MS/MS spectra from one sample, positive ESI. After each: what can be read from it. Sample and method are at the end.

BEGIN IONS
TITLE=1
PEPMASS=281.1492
72.082 25
91.054 9 C7H7+
119.049 16 C8H7O+
123.044 11 C7H7O2+
136.075 100 C8H10NO+
137.078 10
147.044 7 C9H7O2+
165.055 27 C9H9O3+
182.081 10 C9H12NO3+ (C5H9NO lost)
END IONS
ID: Ion C14H21N2O4+, likely [M+H]+ of C14H20N2O4; structure open. Class: Carboxylic acids and derivatives. Estimated probability 0.99. It comes off at 34 s.
Possible structures for C14H20N2O4 [M+H]+ (probability): 30% Val-Tyr, CC(C)C(N)C(=O)NC(Cc1ccc(O)cc1)C(=O)O; 4% CCCC(N)C(=O)NC(Cc1ccc(O)cc1)C(=O)O; 66% none of these

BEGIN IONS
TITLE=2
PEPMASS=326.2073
70.066 13
86.096 6 C5H12N+
116.070 29 C5H10NO2+
127.087 9 C6H11N2O+
141.102 13 C7H13N2O+
169.097 7 C8H13N2O2+
183.149 10 C10H19N2O+
186.124 15 C8H16N3O2+
213.123 100 C10H17N2O3+
214.125 10
END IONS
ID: [M+H]+ of C16H27N3O4; a weak lead is Ile-Pro-Pro, CCC(C)C(N)C(=O)N1CCCC1C(=O)N1CCCC1C(=O)O or something close to it. Class: Polypeptides. Estimated probability 0.52. It comes off at 36 s.
Possible structures for C16H27N3O4 [M+H]+ (probability): 34% Ile-Pro-Pro, CCC(C)C(N)C(=O)N1CCCC1C(=O)N1CCCC1C(=O)O; 30% Leu-Pro-Pro, CC(C)CC(N)C(=O)N1CCCC1C(=O)N1CCCC1C(=O)O; 36% none of these

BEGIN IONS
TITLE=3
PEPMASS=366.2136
95.061 4 C5H7N2+
110.071 100 C5H8N3+
111.073 5
116.070 7 C5H10NO2+
138.066 8 C6H8N3O+
178.134 66 C10H16N3+
179.137 7
206.130 9
223.155 100 C11H19N4O+
224.156 10
229.153 5
251.150 36 C12H19N4O2+
252.154 6
END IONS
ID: [M+H]+ of C17H27N5O4; a weak lead is CC(C)CC(NC(=O)C(N)Cc1cnc[nH]1)C(=O)N1CCCC1C(=O)O or something close to it. Class: Carboxylic acids and derivatives. Estimated probability 0.53. It comes off at 38 s.
Possible structures for C17H27N5O4 [M+H]+ (probability): 26% CC(C)CC(NC(=O)C(N)Cc1cnc[nH]1)C(=O)N1CCCC1C(=O)O; 16% CCC(C)C(NC(=O)C(N)Cc1cnc[nH]1)C(=O)N1CCCC1C(=O)O; 58% none of these

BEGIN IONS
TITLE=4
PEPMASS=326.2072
70.066 13
86.097 7 C5H12N+
116.071 23 C5H10NO2+
183.149 7 C10H19N2O+
213.123 100 C10H17N2O3+
214.126 10
END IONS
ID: [M+H]+ of C16H27N3O4; a weak lead is Ile-Pro-Pro, CCC(C)C(N)C(=O)N1CCCC1C(=O)N1CCCC1C(=O)O or something close to it. Estimated probability 0.52. It comes off at 42 s.
Possible structures for C16H27N3O4 [M+H]+ (probability): 34% Ile-Pro-Pro, CCC(C)C(N)C(=O)N1CCCC1C(=O)N1CCCC1C(=O)O; 30% Leu-Pro-Pro, CC(C)CC(N)C(=O)N1CCCC1C(=O)N1CCCC1C(=O)O; 36% none of these

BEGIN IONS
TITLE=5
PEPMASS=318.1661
70.067 27
84.045 18 C4H6NO+
84.082 6
86.097 68
102.055 8 C4H8NO2+
110.071 84 C5H8N3+
116.070 10 C5H10NO2+
117.058 5
127.085 26 C6H11N2O+
129.103 5
130.065 22 C9H8N+
131.069 5
132.081 42 C9H10N+
136.078 10
141.065 5
142.053 9
144.079 52
155.081 35 C7H11N2O2+
156.078 12
159.092 100 C10H11N2+
160.075 6 C10H10NO+
160.095 10
170.060 27 C11H8NO+
171.120 7
175.085 5
183.148 5 C10H19N2O+
189.129 6
203.103 22 C8H15N2O4+
223.155 5 C10H23O5+ (C3HN3O lost)
228.171 5
233.133 5
251.152 6
261.089 7
270.118 19
279.145 9
303.098 11
END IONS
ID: Ion formula probably C13H24N3O6+. This scan alone may not settle the call. Estimated probability 0.71. It comes off at 43 s.

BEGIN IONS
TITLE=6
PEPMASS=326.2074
70.066 12
86.097 7 C5H12N+
116.070 24 C5H10NO2+
183.149 7 C10H19N2O+
213.123 100 C10H17N2O3+
214.126 10
END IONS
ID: [M+H]+ of C16H27N3O4; a weak lead is Ile-Pro-Pro, CCC(C)C(N)C(=O)N1CCCC1C(=O)N1CCCC1C(=O)O or something close to it. Class: Polypeptides. Estimated probability 0.52. It comes off at 44 s.
Possible structures for C16H27N3O4 [M+H]+ (probability): 34% Ile-Pro-Pro, CCC(C)C(N)C(=O)N1CCCC1C(=O)N1CCCC1C(=O)O; 30% Leu-Pro-Pro, CC(C)CC(N)C(=O)N1CCCC1C(=O)N1CCCC1C(=O)O; 36% none of these

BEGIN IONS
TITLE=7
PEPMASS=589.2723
110.071 21 C5H8N3+
155.094 14
181.097 13 C9H13N2O2+
191.082 28 C10H11N2O2+
209.091 11
213.123 7 C10H17N2O3+
226.118 13 C10H16N3O3+
227.102 12 C10H15N2O4+
243.133 7 C11H19N2O4+
244.130 5 C11H14N7+
266.125 24 C11H16N5O3+
267.125 4 C15H15N4O+
300.145 4
302.161 9 C15H20N5O2+
318.156 15 C15H20N5O3+
326.206 4
346.150 100
347.152 18
363.177 68 C16H23N6O4+
364.176 12
381.188 13 C16H25N6O5+
446.215 36 C20H28N7O5+
447.213 6
474.209 68 C21H28N7O6+
475.211 23
492.216 7
572.245 12 C26H34N7O8+ (NH3 lost)
573.252 4
589.273 68 C26H37N8O8+ precursor
END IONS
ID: Ion C26H37N8O8+, likely [M+H]+ of C26H36N8O8; structure open. Estimated probability 0.82. It comes off at 44 s.
Possible structures for C26H36N8O8 [M+H]+ (probability): 14% NC(=O)CCC(NC(=O)C(Cc1cnc[nH]1)NC(=O)C1CCCN1C(=O)C1CCC(=O)N1)C(=O)N1CCCC1C(=O)O (in silico); 86% none of these

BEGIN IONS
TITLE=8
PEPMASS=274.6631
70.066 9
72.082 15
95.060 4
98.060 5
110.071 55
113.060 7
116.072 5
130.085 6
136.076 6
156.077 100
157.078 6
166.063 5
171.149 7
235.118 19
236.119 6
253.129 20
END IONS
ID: No confident formula. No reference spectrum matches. It comes off at 45 s.

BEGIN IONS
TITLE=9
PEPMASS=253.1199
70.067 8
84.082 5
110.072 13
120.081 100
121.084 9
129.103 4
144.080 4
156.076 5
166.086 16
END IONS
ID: Low-mass fragments fit 166.086 C9H12NO2+. No confident formula. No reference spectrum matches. It comes off at 46 s.

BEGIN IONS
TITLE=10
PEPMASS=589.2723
110.071 20 C5H8N3+
155.092 15 C6H11N4O+
181.097 16 C9H13N2O2+
191.082 30 C10H11N2O2+
209.091 8
226.118 16 C10H16N3O3+
227.103 14
238.129 5
249.096 5 C10H17O7+
266.124 30 C11H16N5O3+
267.126 4
302.160 11
318.156 15
346.151 100 C16H20N5O4+
347.153 22
363.177 66
364.181 17
381.186 12 C16H25N6O5+
446.214 42 C20H28N7O5+
447.220 10
474.208 86 C21H28N7O6+
475.210 22
492.216 9
572.245 17 C26H34N7O8+ (NH3 lost)
573.249 5
589.272 77 C26H37N8O8+ precursor
END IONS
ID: Ion C26H37N8O8+, likely [M+H]+ of C26H36N8O8; structure open. Estimated probability 0.82. It comes off at 46 s.
Possible structures for C26H36N8O8 [M+H]+ (probability): 14% NC(=O)CCC(NC(=O)C(Cc1cnc[nH]1)NC(=O)C1CCCN1C(=O)C1CCC(=O)N1)C(=O)N1CCCC1C(=O)O (in silico); 86% none of these

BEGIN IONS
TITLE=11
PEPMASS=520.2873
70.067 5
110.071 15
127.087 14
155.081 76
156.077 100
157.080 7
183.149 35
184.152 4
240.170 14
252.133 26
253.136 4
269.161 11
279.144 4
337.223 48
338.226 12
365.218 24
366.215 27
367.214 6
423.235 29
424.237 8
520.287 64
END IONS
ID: Low-mass fragments fit 156.077 C6H10N3O2+, 155.081 C7H11N2O2+, 127.087 C6H11N2O+, 110.071 C5H8N3+. Possible markers: 110.071 (histidine immonium). No confident formula. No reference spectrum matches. It comes off at 47 s.

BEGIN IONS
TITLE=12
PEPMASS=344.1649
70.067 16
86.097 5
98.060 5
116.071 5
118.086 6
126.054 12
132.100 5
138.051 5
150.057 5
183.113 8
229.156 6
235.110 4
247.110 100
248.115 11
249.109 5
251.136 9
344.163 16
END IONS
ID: Low-mass fragments fit 118.086 C5H12NO2+, 98.060 C5H8NO+, 86.097 C5H12N+. No confident formula. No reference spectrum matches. It comes off at 48 s.

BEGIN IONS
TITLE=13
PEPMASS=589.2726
110.071 26 C5H8N3+
155.092 16 C6H11N4O+
181.097 15 C9H13N2O2+
191.081 27 C10H11N2O2+
209.092 11 C10H13N2O3+
226.117 12 C10H16N3O3+
227.102 15 C10H15N2O4+
249.098 5
266.124 29 C11H16N5O3+
267.127 4
302.160 10
318.155 15
346.151 100 C16H20N5O4+
347.154 20
363.177 67
364.178 13
381.187 12 C16H25N6O5+
446.214 38 C20H28N7O5+
447.215 10
474.209 75 C21H28N7O6+
475.212 22
476.211 4
492.222 7
572.246 15 C26H34N7O8+ (NH3 lost)
573.249 5
589.272 69 C26H37N8O8+ precursor
END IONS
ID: Ion C26H37N8O8+, likely [M+H]+ of C26H36N8O8; structure open. Estimated probability 0.82. It comes off at 52 s.
Possible structures for C26H36N8O8 [M+H]+ (probability): 14% NC(=O)CCC(NC(=O)C(Cc1cnc[nH]1)NC(=O)C1CCCN1C(=O)C1CCC(=O)N1)C(=O)N1CCCC1C(=O)O (in silico); 86% none of these

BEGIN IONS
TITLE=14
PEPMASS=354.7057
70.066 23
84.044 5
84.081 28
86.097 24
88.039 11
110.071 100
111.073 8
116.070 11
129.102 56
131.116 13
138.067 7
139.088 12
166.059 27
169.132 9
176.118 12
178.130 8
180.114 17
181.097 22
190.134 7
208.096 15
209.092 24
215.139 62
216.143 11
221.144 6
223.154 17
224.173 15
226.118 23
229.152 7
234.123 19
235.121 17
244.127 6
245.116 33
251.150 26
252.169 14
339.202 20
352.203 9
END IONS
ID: Low-mass fragments fit 129.102 C6H13N2O+, 116.070 C5H10NO2+, 110.071 C5H8N3+, 88.039 C3H6NO2+, 86.097 C5H12N+, 84.044 C4H6NO+. Possible markers: 110.071 (histidine immonium), 86.097 (leucine or isoleucine immonium). No confident formula. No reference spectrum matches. It comes off at 54 s.

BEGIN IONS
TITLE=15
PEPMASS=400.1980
70.066 6 C4H8N+
110.071 100 C5H8N3+
111.074 7
146.060 8 C9H8NO+
156.077 9 C6H10N3O2+
188.070 32 C11H10NO2+
205.098 7 C11H13N2O2+
217.108 6 C11H13N4O+
235.118 45 C11H15N4O2+
236.121 6
253.129 5 C11H17N4O3+
263.139 51 C14H19N2O3+
264.142 10
336.180 8 C19H22N5O+ (CH2O2 + H2O lost)
364.177 37 C20H22N5O2+ (2 H2O lost)
365.179 9
382.186 15 C20H24N5O3+ (H2O lost)
400.197 5 C20H26N5O4+ precursor
END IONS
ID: Likely NC(Cc1cnc[nH]1)C(=O)N1CCCC1C(=O)NC(Cc1ccccc1)C(=O)O or a close isomer (C20H25N5O4, [M+H]+). Class: Polypeptides. Estimated probability 0.75. It comes off at 55 s.
Possible structures for C20H25N5O4 [M+H]+ (probability): 75% NC(Cc1cnc[nH]1)C(=O)N1CCCC1C(=O)NC(Cc1ccccc1)C(=O)O; 25% none of these

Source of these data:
Source given for the study: food metagenome
Instrument: maXis
Extract: ethanol-water (19:1)
Setting: solid material, frozen
Method: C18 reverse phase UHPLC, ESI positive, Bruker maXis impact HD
Material: Cheese_cow_semi_hard_or_soft
Study: GFOP - Food - Beverage - Data set 1
